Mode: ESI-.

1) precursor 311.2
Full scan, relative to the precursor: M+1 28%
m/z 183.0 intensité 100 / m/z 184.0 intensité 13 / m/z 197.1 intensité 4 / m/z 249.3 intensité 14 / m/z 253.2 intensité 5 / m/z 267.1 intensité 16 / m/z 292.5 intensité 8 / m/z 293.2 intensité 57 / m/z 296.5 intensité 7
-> Best ion formula, uncertain: C17H27O3S-. This spectrum alone may not be enough to confirm it. RT = 4545 s Collision energy 35.

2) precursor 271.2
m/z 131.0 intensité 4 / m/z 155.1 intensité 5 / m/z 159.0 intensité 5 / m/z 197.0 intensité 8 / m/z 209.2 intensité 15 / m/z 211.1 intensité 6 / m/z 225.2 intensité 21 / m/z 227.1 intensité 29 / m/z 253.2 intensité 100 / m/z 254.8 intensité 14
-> Best ion formula, uncertain: C16H31O3-. This spectrum alone may not be enough to confirm it. RT = 4578 s Collision energy 35.

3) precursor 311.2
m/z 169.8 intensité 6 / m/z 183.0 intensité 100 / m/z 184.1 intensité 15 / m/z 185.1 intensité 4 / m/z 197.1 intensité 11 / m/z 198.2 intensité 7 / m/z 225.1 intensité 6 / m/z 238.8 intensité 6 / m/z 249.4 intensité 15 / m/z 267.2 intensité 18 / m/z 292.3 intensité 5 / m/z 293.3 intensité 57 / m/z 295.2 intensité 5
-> Best ion formula, uncertain: C17H27O3S-. This spectrum alone may not be enough to confirm it. RT = 4610 s Collision energy 35.

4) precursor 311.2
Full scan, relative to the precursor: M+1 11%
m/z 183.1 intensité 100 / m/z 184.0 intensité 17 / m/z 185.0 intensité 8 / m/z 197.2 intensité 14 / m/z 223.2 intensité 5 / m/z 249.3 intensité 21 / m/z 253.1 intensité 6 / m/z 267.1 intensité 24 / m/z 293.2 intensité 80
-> Best ion formula, uncertain: C17H27O3S-. This spectrum alone may not be enough to confirm it. RT = 4640 s Collision energy 35.

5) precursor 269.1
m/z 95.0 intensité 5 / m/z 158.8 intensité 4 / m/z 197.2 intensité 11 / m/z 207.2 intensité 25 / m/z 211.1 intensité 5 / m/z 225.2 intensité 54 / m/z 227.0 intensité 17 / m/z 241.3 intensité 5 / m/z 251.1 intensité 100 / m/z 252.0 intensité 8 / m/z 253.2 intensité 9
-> Best ion formula, uncertain: C14H22O3P-. This spectrum alone may not be enough to confirm it. RT = 4660 s Collision energy 35.

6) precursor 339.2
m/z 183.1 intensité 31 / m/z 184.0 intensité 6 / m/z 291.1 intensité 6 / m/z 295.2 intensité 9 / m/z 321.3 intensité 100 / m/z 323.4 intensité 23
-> Best ion formula, uncertain: C19H31O3S-. This spectrum alone may not be enough to confirm it. The spectrum may be mixed. RT = 4687 s Collision energy 35.

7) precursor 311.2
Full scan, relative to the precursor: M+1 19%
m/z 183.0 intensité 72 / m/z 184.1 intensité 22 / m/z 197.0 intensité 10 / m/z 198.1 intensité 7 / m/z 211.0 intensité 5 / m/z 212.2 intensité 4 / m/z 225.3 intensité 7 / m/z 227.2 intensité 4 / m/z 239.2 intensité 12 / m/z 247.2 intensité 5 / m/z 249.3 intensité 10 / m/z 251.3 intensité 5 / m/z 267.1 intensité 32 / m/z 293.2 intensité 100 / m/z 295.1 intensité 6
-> Best ion formula, uncertain: C17H27O3S-. This spectrum alone may not be enough to confirm it. RT = 4702 s Collision energy 35.

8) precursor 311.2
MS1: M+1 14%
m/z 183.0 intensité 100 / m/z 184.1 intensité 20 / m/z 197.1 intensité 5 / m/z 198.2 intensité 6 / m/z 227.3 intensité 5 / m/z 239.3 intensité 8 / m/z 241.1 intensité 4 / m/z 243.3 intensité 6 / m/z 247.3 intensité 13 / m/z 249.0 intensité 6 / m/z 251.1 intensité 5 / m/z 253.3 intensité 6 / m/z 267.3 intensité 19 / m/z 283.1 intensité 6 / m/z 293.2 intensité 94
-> Best ion formula, uncertain: C17H27O3S-. This spectrum alone may not be enough to confirm it. RT = 4726 s Collision energy 35.

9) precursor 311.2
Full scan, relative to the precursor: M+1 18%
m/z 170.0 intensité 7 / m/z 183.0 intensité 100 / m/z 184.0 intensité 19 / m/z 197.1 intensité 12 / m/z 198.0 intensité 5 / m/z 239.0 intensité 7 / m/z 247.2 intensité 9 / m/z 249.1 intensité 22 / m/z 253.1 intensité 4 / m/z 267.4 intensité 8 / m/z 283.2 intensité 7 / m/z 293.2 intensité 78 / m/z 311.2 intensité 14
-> Best ion formula, uncertain: C17H27O3S-. This spectrum alone may not be enough to confirm it. RT = 4792 s Collision energy 35.

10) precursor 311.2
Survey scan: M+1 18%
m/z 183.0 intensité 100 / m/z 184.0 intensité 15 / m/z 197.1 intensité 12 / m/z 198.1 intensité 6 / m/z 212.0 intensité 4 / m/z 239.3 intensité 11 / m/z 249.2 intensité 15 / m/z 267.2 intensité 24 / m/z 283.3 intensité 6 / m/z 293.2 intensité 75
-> Best ion formula, uncertain: C17H27O3S-. This spectrum alone may not be enough to confirm it. RT = 4815 s Collision energy 35.

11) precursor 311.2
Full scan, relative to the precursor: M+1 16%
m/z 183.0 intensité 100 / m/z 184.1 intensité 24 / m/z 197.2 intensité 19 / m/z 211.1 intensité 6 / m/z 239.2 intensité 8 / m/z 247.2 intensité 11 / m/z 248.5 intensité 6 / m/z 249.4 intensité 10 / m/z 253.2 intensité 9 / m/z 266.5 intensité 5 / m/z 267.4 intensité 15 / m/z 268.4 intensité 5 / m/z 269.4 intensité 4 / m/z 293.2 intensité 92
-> Best ion formula, uncertain: C17H27O3S-. This spectrum alone may not be enough to confirm it. RT = 4874 s Collision energy 35.

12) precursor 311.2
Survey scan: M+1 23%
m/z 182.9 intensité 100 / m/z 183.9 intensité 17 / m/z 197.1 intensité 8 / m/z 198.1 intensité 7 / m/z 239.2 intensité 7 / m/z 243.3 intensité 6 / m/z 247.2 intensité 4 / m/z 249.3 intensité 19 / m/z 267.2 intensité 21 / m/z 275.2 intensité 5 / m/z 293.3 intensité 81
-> Best ion formula, uncertain: C17H27O3S-. This spectrum alone may not be enough to confirm it. RT = 4941 s Collision energy 35.

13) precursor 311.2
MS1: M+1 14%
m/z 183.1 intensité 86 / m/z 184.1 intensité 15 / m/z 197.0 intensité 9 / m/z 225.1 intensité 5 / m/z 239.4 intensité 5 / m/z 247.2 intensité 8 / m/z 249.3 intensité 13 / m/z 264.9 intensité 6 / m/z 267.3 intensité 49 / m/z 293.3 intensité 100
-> Best ion formula, uncertain: C17H27O3S-. This spectrum alone may not be enough to confirm it. RT = 4963 s Collision energy 35.

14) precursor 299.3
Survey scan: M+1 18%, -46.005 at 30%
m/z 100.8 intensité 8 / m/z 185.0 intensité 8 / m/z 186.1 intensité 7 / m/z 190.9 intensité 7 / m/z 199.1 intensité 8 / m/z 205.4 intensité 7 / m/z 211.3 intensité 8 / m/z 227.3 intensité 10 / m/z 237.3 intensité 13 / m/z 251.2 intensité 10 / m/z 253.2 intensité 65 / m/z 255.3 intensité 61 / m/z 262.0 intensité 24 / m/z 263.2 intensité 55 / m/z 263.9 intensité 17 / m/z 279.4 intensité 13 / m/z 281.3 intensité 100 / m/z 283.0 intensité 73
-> Best ion formula, uncertain: C18H35O3-. This spectrum alone may not be enough to confirm it. RT = 4964 s Collision energy 35.

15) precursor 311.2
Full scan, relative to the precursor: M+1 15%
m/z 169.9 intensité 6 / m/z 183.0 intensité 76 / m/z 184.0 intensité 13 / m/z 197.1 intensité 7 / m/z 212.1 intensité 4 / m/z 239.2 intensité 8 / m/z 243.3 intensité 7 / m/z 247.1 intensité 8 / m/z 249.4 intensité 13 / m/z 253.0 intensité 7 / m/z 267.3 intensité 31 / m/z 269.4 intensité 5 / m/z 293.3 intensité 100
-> Best ion formula, uncertain: C17H27O3S-. This spectrum alone may not be enough to confirm it. RT = 4999 s Collision energy 35.

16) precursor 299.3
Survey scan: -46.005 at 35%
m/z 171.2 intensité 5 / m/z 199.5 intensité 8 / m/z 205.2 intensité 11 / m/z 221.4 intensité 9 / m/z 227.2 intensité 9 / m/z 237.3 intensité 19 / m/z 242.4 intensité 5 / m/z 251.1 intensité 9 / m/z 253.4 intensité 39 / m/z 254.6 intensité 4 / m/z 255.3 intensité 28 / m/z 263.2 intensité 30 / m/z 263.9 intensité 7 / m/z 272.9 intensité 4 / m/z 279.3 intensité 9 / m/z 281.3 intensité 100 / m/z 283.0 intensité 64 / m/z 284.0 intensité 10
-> Best ion formula, uncertain: C18H35O3-. This spectrum alone may not be enough to confirm it. RT = 5053 s Collision energy 35.

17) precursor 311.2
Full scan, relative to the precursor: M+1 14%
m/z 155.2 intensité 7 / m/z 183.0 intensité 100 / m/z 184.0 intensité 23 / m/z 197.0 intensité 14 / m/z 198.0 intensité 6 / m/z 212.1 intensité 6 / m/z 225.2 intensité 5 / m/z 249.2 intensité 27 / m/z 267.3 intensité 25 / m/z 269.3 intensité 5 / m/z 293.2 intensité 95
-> Best ion formula, uncertain: C17H27O3S-. This spectrum alone may not be enough to confirm it. RT = 5059 s Collision energy 35.

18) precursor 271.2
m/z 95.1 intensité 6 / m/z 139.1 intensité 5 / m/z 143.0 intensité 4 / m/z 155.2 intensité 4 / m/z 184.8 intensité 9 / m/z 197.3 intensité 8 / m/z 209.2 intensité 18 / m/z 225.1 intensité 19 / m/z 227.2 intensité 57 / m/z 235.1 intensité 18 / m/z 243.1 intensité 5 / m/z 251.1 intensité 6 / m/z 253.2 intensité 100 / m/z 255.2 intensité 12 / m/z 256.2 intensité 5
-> Best ion formula, uncertain: C16H31O3-. This spectrum alone may not be enough to confirm it. RT = 5062 s Collision energy 35.

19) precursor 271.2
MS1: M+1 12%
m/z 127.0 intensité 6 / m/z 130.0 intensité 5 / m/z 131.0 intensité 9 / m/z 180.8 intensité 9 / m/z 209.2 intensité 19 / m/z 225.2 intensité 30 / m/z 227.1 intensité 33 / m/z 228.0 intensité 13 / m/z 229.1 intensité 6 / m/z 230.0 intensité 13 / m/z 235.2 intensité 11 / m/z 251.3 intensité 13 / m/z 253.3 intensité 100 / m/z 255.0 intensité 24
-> Best ion formula, uncertain: C16H31O3-. This spectrum alone may not be enough to confirm it. RT = 5099 s Collision energy 35.

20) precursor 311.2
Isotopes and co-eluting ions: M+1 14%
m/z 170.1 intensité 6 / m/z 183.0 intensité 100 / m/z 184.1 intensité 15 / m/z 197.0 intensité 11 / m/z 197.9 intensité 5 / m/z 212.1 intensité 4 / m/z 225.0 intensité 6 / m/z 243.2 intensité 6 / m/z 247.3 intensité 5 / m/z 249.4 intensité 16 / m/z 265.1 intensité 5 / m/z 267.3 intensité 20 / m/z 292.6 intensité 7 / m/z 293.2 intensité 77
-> Best ion formula, uncertain: C17H27O3S-. This spectrum alone may not be enough to confirm it. RT = 5118 s Collision energy 35.

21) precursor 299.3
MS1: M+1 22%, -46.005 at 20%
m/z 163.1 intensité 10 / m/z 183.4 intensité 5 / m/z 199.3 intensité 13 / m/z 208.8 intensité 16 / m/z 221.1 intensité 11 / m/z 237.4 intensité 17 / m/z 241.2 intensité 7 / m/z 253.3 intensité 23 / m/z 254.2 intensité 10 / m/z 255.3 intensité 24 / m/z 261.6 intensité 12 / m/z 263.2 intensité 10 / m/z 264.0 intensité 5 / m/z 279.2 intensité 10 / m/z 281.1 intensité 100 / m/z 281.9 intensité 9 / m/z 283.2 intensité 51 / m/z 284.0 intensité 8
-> Best ion formula, uncertain: C18H35O3-. This spectrum alone may not be enough to confirm it. RT = 5138 s Collision energy 35.

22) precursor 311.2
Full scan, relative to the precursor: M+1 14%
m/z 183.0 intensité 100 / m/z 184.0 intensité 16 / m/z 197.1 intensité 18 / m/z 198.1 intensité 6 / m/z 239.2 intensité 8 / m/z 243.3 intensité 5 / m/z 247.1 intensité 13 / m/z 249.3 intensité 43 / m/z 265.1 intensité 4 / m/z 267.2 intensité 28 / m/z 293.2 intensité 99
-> Best ion formula, uncertain: C17H27O3S-. This spectrum alone may not be enough to confirm it. RT = 5142 s Collision energy 35.

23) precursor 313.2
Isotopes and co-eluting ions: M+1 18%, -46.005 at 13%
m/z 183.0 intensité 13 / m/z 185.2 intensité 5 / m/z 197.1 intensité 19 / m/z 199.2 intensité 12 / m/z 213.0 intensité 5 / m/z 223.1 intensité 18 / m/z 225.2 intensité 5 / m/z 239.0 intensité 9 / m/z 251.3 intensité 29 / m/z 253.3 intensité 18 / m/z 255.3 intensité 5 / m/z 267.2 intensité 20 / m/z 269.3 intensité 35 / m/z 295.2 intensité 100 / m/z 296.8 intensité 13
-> Best ion formula, uncertain: C18H33O4-. This spectrum alone may not be enough to confirm it. RT = 5142 s Collision energy 35.

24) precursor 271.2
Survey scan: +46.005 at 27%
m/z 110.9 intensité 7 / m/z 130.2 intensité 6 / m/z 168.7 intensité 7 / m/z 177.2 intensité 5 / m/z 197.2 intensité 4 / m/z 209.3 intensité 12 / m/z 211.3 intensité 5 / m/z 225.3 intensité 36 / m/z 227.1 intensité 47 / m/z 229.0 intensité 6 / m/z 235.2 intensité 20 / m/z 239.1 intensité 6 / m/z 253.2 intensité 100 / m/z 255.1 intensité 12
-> Best ion formula, uncertain: C16H31O3-. This spectrum alone may not be enough to confirm it. RT = 5166 s Collision energy 35.

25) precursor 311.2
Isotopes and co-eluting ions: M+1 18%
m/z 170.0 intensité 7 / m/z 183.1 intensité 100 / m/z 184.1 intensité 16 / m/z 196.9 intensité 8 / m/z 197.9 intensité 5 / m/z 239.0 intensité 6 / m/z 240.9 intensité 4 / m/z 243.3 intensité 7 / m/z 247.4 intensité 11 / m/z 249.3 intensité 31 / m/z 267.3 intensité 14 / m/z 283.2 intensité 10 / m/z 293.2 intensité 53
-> Best ion formula, uncertain: C17H27O3S-. This spectrum alone may not be enough to confirm it. RT = 5179 s Collision energy 35.

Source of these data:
Mass spectrometer: LTQ-FT (Thermo Fisher Scientific)
This injection: a blank or control run
Data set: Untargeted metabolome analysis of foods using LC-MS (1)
